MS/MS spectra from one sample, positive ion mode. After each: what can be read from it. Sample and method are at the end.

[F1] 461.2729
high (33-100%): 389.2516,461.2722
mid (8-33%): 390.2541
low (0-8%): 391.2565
C21H42NaO9+; most likely C21H42O9 as [M+Na]+. No structure assigned. Estimated probability 0.78. Eluted at 4.6 min.
Candidates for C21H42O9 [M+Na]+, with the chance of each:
- CC(O)COC(C)COC(C)COC(C)COC(C)COC(C)COCCC(=O)O: 0.24
- CC(O)COC(C)COC(C)COC(C)COC(C)COC(C)COC(C)C(=O)O (in silico): 0.11
- other: 0.65

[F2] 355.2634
high (33-100%): 105.0669,119.0867 [C9H11+],135.1172 [C10H15+],145.1008 [C11H13+],147.1163 [C11H15+],157.1005 [C12H13+],159.1192,199.1472 [C15H19+],213.1631 [C16H21+],355.2627 [C24H35O2+ precursor]
C24H35O2+; most likely C24H38O4 as [M+H-2H2O]+. No structure assigned. Class: Steroids and steroid derivatives. Estimated probability 0.85. Eluted at 4.7 min.
Candidates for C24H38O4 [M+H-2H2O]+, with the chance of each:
- Apocholic acid, CC(CCC(=O)O)C1CCC2=C3CCC4CC(O)CCC4(C)C3CC(O)C21C: 0.30
- CC(CCC(=O)O)C1CCC2C3C(O)CC4CCC=CC4(C)C3CC(O)C12C: 0.16
- other: 0.54

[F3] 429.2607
high (33-100%): 429.2596 [C24H38NaO5+ precursor]
mid (8-33%): 427.2463
low (0-8%): 147.1177 [C11H15+],173.1315,187.1503,199.1467,213.1631,353.2446,355.2597 [C22H36NaO2+ (loss of C2H2O3)],411.2533 [C24H36NaO4+ (loss of H2O)]
Ion formula probably C24H38NaO5+. Estimated probability 0.87. Eluted at 4.9 min.

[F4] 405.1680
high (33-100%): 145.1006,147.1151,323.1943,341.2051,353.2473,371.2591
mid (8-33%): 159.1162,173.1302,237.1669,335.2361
Not annotated. Eluted at 5.1 min.

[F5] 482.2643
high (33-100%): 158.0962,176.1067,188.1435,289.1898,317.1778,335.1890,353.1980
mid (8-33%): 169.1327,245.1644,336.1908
Tentative formulas, best first: C27H36N3O5+ (94% of fragment height). Low-mass fragments fit 158.0962 C11H12N+. Eluted at 5.2 min.

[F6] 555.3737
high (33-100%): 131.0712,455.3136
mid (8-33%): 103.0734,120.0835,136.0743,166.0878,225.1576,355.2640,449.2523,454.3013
No annotation. Eluted at 5.4 min.

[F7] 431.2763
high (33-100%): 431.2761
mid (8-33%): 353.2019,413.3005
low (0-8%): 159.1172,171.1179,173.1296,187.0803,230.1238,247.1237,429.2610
Ion formula probably C24H40NaO5+. Eluted at 5.4 min.

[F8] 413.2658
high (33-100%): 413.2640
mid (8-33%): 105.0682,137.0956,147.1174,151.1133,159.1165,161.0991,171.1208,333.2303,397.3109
The ion is C24H38NaO4+. This scan alone may not settle the call. Eluted at 5.4 min.

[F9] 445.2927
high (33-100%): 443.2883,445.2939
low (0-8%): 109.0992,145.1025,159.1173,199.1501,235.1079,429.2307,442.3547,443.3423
The ion is C25H42NaO5+. Some main peaks are unassigned, so the spectrum may be mixed. Eluted at 5.6 min.

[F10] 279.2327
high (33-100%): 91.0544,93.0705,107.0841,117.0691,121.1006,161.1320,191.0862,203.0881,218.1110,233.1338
Ion formula probably C18H31O2+. Some main peaks are unassigned, so the spectrum may be mixed. Eluted at 5.6 min.

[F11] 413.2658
high (33-100%): 413.2646 [C24H38NaO4+ precursor]
mid (8-33%): 411.2453
low (0-8%): 119.0843,121.1002 [C9H13+],135.1163 [C10H15+],161.1349,171.1155,185.1323 [C14H17+],241.1982,397.3083
C24H38NaO4+; most likely C24H38O4 as [M+Na]+. No structure assigned. This scan alone may not settle the call. Estimated probability 0.79. Eluted at 5.8 min.
Candidates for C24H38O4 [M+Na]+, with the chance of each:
- Apocholic acid, CC(CCC(=O)O)C1CCC2=C3CCC4CC(O)CCC4(C)C3CC(O)C21C: 0.34
- other: 0.66

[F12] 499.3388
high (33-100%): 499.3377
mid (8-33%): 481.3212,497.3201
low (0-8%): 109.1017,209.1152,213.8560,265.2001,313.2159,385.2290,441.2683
Ion formula probably C29H48NaO5+. This scan alone may not settle the call. Eluted at 5.9 min.

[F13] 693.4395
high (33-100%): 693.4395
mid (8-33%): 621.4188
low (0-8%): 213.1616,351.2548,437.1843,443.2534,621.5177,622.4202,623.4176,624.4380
Ion formula probably C33H66NaO13+. Estimated probability 0.62. Eluted at 5.9 min.
Candidates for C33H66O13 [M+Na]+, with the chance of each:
- CC(O)COC(C)COC(C)COC(C)COC(C)COC(C)COC(C)COC(C)COC(C)COC(C)COCCC(=O)O: 0.49
- other: 0.51

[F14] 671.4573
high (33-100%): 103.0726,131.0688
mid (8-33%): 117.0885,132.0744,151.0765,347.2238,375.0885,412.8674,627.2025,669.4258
Ion formula probably C33H67O13+. This scan alone may not settle the call. Some main peaks are unassigned, so the spectrum may be mixed. Eluted at 5.9 min.

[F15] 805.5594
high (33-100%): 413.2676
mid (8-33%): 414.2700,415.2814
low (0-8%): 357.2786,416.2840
[M+Na]+ of C48H78O8; a weak lead is CC(CCC(=O)O)C1CCC2C3C(O)CC4CC(OC(=O)CCC(C)C5CCC6C7C(O)CC8CC(O)CCC8(C)C7CC(O)C56C)CCC4(C)C3CCC12C or something close to it. This ion alone may not settle the call. Estimated probability 0.51. Eluted at 6.1 min.

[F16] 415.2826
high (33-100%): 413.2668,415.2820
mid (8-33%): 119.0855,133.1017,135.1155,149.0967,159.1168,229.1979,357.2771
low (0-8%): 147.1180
Ion formula probably C24H40NaO4+. Eluted at 6.1 min.

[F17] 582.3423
high (33-100%): 146.0605 [C9H8NO+],174.0557 [C10H8NO2+],192.0657 [C10H10NO3+],355.2633 [C24H35O2+]
mid (8-33%): 147.0626,193.0698,245.1531 [C16H21O2+],356.2673
low (0-8%): 145.1022 [C11H13+],175.0592
C34H48NO7+; most likely C34H47NO7 as [M+H]+. No structure assigned. Class: Steroids and steroid derivatives. This scan alone may not settle the call. Estimated probability 0.91. Eluted at 6.2 min.
Candidates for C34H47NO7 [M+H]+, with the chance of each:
- CC(CCC(=O)O)C1CCC2C3C(O)CC4CC(OC(=O)CC5C(=O)Nc6ccccc65)CCC4(C)C3CC(O)C12C (in silico): 0.15
- other: 0.85

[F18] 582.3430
high (33-100%): 146.0605 [C9H8NO+],174.0551 [C10H8NO2+],192.0663 [C10H10NO3+],355.2635 [C24H35O2+]
mid (8-33%): 147.0646,193.0701,356.2658
low (0-8%): 147.1165 [C11H15+],175.0594,245.1527 [C16H21O2+]
C34H48NO7+; most likely C34H47NO7 as [M+H]+. No structure assigned. This scan alone may not settle the call. Estimated probability 0.90. Eluted at 6.2 min.
Candidates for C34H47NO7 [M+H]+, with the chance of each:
- CC(CCC(=O)O)C1CCC2C3C(O)CC4CC(OC(=O)CC5C(=O)Nc6ccccc65)CCC4(C)C3CC(O)C12C (in silico): 0.15
- other: 0.85

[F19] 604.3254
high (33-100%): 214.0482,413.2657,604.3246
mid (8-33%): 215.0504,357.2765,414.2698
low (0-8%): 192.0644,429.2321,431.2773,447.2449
Ion formula probably C34H47NNaO7+. Estimated probability 0.64. Eluted at 6.2 min.
Candidates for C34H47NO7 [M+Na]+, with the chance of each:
- CC(CCC(=O)O)C1CCC2C3C(O)CC4CC(OC(=O)CC5C(=O)Nc6ccccc65)CCC4(C)C3CC(O)C12C (in silico): 0.23
- other: 0.77

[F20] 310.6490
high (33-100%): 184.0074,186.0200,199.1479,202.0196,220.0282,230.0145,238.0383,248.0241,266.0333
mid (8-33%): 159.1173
Unknown. Eluted at 6.2 min.

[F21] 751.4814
high (33-100%): 751.4822 [C36H72NaO14+ precursor]
mid (8-33%): 679.4576
low (0-8%): 137.0588 [C8H9O2+],357.2832,359.2152,429.2291,443.2487 [C19H39O11+],452.1103,680.4670,681.4656
Ion formula probably C36H72NaO14+. This ion alone may not settle the call. Estimated probability 0.78. Eluted at 6.2 min.

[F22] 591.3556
high (33-100%): 188.1436 [C13H18N+],222.1276 [C16H16N+],335.2115 [C22H27N2O+]
mid (8-33%): 223.1324,229.1524,336.2162,363.2054,476.2910 [C29H38N3O3+]
low (0-8%): 337.2169,364.2100
Ion formula probably C34H47N4O5+. Estimated probability 0.63. Eluted at 6.3 min.

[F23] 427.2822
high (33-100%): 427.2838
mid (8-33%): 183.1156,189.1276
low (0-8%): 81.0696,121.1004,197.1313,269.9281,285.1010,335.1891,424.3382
The ion is C25H40NaO4+. This ion alone may not settle the call. Eluted at 6.6 min.

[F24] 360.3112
high (33-100%): 264.2686 [C18H34N+ (loss of C2H8O4)],282.2787 [C18H36NO+ (loss of C2H6O3)],342.2982 [C20H40NO3+ (loss of H2O)]
mid (8-33%): 252.2686 [C17H34N+],254.2850 [C17H36N+],265.2700,270.2765,283.2825,300.2871,324.2882 [C20H38NO2+ (loss of 2 H2O)]
Tentatively the lipid Cer 20:0;O3 (C20H41NO4, [M+H]+). Estimated probability 0.66. Eluted at 6.7 min.

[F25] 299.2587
high (33-100%): 81.0693 [C6H9+],91.0543 [C7H7+],95.0852 [C7H11+],105.0700 [C8H9+],107.0850 [C8H11+],109.1021 [C8H13+],119.0854 [C9H11+],121.1007 [C9H13+],133.1017 [C10H13+],147.1162 [C11H15+]
Tentatively the lipid FA 18:1;O (C18H34O3, [M+H]+). Estimated probability 0.51. Eluted at 6.7 min.

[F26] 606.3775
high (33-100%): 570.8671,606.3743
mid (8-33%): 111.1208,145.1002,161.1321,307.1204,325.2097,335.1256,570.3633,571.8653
Low-mass fragments fit 161.1321 C12H17+. Eluted at 6.9 min.

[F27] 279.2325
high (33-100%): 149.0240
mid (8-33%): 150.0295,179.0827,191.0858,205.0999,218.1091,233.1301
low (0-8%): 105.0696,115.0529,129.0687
Ion formula probably C18H31O2+. This scan alone may not settle the call. Some main peaks are unassigned, so the spectrum may be mixed. Eluted at 7.1 min.

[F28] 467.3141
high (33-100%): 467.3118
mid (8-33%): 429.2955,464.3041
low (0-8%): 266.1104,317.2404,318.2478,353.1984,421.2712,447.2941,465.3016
Losses from the precursor: C2H6O to 421.2712. Eluted at 7.2 min.

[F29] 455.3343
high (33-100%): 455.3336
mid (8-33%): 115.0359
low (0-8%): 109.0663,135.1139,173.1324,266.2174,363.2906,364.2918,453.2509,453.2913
Ion formula probably C24H48NaO6+. Eluted at 7.3 min.

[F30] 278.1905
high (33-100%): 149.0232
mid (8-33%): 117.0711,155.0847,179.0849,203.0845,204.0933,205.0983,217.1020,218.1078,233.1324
The ion is C20H24N+. Some main peaks are unassigned, so the spectrum may be mixed. Eluted at 7.3 min.

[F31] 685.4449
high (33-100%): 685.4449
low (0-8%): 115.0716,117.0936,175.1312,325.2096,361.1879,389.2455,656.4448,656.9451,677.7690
Unknown. Eluted at 8.1 min.

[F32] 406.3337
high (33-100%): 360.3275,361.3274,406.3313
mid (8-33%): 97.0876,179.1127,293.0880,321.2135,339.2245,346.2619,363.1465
The ion is C25H44NO3+. This scan alone may not settle the call. Eluted at 8.5 min.

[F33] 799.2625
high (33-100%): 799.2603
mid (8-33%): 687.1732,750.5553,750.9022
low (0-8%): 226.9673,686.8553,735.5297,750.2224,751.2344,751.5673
Ion formula probably C34H48NaO20+. Eluted at 11.1 min.

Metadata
Species: Mus musculus
Acquired on: maXis
This injection: method: C18 reverse phase, positive ESI LC-MS/MS; time: day of treatment: d4; treatment: 3SL in drinking water; treatment stage: Treatment; material: feces
MassIVE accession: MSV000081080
